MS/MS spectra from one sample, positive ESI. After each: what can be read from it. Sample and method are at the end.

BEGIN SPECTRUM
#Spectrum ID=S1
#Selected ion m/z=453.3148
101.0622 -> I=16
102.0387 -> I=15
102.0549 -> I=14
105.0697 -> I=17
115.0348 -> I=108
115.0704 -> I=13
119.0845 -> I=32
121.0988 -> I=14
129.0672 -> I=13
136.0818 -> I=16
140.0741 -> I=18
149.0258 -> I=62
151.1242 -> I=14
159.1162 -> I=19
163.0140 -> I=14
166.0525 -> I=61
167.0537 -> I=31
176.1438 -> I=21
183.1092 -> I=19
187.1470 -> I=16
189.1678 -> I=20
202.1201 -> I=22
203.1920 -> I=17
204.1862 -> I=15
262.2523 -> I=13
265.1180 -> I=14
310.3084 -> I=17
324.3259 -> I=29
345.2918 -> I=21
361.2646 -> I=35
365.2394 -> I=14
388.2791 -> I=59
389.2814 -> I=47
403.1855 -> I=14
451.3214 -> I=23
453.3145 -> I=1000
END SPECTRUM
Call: By mass alone: 151.1242 C9H15N2+, 102.0549 C4H8NO2+. Formula: undetermined. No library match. Eluted at 6.8 min.

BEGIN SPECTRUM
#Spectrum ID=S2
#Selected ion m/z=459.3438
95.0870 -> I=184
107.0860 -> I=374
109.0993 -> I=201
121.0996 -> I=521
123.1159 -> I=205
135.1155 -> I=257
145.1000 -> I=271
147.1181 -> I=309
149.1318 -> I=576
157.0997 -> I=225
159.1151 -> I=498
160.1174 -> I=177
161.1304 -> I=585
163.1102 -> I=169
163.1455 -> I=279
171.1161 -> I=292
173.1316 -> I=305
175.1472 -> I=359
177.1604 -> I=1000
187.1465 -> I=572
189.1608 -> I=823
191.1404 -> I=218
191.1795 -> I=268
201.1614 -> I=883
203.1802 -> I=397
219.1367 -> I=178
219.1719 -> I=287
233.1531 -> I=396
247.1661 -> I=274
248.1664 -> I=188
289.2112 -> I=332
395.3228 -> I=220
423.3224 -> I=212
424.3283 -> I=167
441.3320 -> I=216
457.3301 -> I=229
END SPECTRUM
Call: Precursor loses H2O to 441.3320, 2 H2O to 423.3224. C29H47O4+; most likely C29H46O4 as [M+H]+. No structure assigned. Eluted at 6.8 min.
Ranked candidates for C29H46O4 [M+H]+: Platanic acid, CC(=O)C1CCC2(C(=O)O)CCC3(C)C(CCC4C5(C)CCC(O)C(C)(C)C5CCC43C)C12: 0.39 | other: 0.61

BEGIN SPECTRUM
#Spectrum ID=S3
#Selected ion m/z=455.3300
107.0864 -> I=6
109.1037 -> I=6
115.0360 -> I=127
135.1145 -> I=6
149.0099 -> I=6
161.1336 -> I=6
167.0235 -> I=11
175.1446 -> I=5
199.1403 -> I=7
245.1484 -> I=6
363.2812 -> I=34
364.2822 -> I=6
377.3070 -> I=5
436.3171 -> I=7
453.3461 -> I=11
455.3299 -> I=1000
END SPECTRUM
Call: C24H48NaO6+; most likely C24H48O6 as [M+Na]+. No structure assigned. Likely class: Fatty Acyls. This scan alone may not settle the call. Eluted at 7.2 min.

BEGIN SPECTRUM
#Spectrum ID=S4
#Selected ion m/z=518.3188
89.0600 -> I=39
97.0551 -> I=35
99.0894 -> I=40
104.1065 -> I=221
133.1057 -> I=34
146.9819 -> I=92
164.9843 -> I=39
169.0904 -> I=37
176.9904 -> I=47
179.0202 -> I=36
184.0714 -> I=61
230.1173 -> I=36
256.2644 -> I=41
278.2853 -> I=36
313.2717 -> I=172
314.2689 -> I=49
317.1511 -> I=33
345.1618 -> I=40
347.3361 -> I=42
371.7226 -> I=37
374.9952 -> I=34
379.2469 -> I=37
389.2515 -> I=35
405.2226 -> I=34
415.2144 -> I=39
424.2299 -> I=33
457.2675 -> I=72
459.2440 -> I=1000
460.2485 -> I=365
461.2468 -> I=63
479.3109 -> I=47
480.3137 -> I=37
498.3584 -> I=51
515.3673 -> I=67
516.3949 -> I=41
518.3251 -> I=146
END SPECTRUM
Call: Precursor loses C3H9N to 459.2440. A weak lead: LPC 16:0, C24H50NO7P, [M+Na]+. Eluted at 6.5 min.

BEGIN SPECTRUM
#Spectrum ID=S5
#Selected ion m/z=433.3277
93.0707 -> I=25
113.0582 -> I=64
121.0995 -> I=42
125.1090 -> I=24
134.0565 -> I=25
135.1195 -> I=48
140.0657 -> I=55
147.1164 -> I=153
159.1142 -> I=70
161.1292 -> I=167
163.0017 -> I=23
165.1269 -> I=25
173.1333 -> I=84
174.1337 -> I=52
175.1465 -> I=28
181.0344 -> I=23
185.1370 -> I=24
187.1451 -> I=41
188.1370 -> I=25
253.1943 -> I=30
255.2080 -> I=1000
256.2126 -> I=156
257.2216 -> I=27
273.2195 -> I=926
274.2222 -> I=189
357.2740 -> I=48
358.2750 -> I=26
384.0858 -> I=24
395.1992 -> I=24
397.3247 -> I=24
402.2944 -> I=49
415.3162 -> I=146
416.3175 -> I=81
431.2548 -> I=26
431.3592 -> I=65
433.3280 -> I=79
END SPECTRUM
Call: Precursor loses H2O to 415.3162. The ion is C27H45O4+. This scan alone may not settle the call. Eluted at 7.0 min.
Ranked candidates for C27H44O4 [M+H]+: CC1COC(C2(O)OC3CC4C5CCC6CC(O)CCC6(C)C5CCC4(C)C3C2C)C1: 0.17 | Barbourgenin, CC1C2C(CC3C4CCC5CC(O)CCC5(C)C4CCC32C)OC12CCC(CO)CO2: 0.07 | CC1COC2(OC3CC4C5CCC6CC(O)CCC6(C)C5CCC4(C)C3C2C)C(O)C1: 0.06 | CC1COC2(OC3CC4C5CCC6CC(O)CCC6(C)C5CCC4(C)C3C2C)C1CO: 0.04 | other: 0.66

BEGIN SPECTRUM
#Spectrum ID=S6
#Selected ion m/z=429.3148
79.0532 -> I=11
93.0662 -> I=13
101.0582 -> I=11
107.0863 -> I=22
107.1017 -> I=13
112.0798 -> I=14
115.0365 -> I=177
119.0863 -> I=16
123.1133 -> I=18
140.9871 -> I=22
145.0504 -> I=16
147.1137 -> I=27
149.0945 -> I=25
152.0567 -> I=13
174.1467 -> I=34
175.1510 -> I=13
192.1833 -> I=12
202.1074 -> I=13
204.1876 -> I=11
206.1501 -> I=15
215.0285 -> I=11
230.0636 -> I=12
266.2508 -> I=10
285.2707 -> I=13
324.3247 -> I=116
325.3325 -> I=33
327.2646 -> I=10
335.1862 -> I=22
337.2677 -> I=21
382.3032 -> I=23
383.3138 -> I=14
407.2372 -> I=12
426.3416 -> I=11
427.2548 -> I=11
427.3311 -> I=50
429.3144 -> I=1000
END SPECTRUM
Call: By mass alone: 107.0863 C8H11+. Formula: undetermined. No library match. Eluted at 7.0 min.

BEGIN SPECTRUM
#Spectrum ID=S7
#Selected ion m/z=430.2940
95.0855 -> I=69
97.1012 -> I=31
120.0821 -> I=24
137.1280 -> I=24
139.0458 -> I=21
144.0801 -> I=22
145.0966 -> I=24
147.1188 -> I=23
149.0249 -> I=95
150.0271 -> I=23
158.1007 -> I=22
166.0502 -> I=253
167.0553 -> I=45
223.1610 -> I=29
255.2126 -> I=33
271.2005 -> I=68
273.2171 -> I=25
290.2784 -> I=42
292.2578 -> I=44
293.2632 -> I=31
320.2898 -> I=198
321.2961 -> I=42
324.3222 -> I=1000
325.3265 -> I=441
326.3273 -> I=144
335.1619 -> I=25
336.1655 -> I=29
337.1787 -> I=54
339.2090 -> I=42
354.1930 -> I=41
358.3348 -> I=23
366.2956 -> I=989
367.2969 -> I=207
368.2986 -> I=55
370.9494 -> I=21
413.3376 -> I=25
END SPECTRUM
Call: The ion is C23H44NO4S+. This scan alone may not settle the call. Eluted at 7.1 min.

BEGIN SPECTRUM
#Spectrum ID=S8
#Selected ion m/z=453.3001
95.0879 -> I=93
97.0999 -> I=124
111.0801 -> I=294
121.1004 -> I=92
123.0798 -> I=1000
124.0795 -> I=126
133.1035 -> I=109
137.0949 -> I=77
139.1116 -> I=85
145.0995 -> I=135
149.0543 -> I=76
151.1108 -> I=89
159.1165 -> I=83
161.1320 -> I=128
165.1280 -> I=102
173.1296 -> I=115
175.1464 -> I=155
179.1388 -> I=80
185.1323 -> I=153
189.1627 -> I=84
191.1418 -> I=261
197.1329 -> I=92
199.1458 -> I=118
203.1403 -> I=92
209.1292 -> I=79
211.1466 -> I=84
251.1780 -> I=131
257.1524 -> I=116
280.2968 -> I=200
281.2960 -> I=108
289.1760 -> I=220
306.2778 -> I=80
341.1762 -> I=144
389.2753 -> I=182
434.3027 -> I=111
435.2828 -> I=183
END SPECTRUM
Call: C29H41O4+; most likely C29H40O4 as [M+H]+. No structure assigned. This scan alone may not settle the call. Eluted at 6.8 min.

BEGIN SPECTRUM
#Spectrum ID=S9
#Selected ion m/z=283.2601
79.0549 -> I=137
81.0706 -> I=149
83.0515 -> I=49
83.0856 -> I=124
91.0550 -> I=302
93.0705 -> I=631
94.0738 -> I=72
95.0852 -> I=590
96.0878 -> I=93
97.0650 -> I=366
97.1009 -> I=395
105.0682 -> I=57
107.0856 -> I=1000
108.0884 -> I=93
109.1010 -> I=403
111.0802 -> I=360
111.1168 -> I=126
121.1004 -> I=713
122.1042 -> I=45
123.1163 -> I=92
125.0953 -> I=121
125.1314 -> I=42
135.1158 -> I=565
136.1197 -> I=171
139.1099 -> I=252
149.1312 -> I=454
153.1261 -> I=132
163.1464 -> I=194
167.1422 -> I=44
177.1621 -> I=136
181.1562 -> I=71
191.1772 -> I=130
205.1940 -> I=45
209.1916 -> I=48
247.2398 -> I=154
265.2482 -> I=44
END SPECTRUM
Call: Precursor loses 2 H2O to 247.2398. C18H35O2+; most likely C18H34O2 as [M+H]+. No structure assigned. Eluted at 7.1 min.

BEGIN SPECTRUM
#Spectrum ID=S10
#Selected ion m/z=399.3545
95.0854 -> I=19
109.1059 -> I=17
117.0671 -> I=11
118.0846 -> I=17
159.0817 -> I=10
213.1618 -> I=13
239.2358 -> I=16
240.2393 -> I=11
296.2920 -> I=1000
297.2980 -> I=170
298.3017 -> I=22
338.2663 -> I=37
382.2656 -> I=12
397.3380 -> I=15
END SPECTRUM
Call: Likely pendecamaine, CCCCCCCCCCCCCCCC(=O)NCCC[N+](C)(C)CC(=O)[O-] or a close isomer (C23H46N2O3, [M+H]+). Likely class: Carboxylic acids and derivatives. Eluted at 6.5 min.
Ranked candidates for C23H46N2O3 [M+H]+: pendecamaine, CCCCCCCCCCCCCCCC(=O)NCCC[N+](C)(C)CC(=O)[O-]: 0.80 | other: 0.20

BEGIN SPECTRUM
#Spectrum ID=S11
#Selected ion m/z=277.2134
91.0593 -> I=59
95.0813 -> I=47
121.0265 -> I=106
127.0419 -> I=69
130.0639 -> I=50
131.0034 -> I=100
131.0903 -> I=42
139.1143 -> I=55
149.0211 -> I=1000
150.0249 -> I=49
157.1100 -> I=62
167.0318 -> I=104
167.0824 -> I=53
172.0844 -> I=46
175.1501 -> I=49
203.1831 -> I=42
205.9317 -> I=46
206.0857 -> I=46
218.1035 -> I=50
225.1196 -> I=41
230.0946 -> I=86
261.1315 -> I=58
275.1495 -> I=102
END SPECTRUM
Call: Tentative composition C18H29O2+. This scan alone may not settle the call. Some main peaks are unassigned, so the spectrum may be mixed. Eluted at 6.8 min.

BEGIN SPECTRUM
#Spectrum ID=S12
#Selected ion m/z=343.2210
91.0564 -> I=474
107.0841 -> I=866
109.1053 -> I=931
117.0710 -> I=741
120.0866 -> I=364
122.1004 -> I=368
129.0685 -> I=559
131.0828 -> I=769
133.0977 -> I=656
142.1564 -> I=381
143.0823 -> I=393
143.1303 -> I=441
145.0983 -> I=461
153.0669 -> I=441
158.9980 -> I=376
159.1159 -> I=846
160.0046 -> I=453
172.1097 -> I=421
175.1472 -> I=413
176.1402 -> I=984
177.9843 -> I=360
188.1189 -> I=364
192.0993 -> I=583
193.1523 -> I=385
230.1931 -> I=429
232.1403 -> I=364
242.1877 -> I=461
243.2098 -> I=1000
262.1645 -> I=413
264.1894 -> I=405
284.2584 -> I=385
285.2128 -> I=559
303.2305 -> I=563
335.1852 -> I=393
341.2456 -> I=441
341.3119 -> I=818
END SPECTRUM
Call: Tentative composition C20H32NaO3+. This scan alone may not settle the call. Eluted at 6.9 min.

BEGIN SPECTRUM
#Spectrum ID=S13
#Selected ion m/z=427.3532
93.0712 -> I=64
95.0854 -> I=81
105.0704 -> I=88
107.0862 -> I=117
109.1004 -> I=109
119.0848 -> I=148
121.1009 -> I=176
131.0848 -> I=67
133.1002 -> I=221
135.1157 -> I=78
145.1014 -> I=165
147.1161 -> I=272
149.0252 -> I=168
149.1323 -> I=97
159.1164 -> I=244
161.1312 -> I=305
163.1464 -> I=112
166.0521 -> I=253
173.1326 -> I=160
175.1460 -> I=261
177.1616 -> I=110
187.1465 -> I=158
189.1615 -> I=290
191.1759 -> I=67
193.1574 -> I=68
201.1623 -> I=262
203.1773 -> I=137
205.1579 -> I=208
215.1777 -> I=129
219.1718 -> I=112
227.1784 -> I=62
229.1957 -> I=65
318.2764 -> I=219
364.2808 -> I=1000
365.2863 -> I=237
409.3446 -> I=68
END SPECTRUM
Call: Tentative composition C29H47O2+. This scan alone may not settle the call. Eluted at 6.7 min.

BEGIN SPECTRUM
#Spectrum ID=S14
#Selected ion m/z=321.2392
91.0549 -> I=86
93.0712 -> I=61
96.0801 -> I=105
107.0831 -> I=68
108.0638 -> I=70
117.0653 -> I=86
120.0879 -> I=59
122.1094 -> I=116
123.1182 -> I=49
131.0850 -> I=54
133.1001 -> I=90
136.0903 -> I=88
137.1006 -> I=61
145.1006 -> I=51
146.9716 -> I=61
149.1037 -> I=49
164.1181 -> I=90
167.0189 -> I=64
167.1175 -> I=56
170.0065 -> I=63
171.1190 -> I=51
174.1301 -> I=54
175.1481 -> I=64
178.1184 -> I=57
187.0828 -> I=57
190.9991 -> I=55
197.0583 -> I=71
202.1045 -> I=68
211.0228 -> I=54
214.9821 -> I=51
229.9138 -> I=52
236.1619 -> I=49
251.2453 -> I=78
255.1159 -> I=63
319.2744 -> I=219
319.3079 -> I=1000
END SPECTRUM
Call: By mass alone: 108.0638 C3H10NO3+, 93.0712 C7H9+. Formula: undetermined. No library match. Eluted at 6.9 min.

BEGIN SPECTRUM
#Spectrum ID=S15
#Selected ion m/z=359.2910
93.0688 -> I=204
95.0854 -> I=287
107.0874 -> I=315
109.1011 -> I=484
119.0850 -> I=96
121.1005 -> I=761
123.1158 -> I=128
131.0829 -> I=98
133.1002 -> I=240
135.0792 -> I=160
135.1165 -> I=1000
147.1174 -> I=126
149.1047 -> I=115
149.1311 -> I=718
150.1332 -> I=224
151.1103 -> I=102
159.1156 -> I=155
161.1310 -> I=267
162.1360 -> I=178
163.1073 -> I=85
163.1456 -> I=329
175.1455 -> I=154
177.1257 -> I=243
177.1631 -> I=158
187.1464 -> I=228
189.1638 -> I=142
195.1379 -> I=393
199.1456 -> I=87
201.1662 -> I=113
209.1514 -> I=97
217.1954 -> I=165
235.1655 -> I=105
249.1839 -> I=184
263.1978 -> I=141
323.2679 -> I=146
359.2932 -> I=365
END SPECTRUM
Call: Precursor loses 2 H2O to 323.2679. The ion is C24H39O2+. This scan alone may not settle the call. Eluted at 6.9 min.

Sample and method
Source: Mus musculus
MS platform: impact
This injection: health: healthy; material: caecum tissue; method: C18 RP-UHPLC, Bruker Maxis Impact, positive ESI; extract: methanol-water (1:1)
Data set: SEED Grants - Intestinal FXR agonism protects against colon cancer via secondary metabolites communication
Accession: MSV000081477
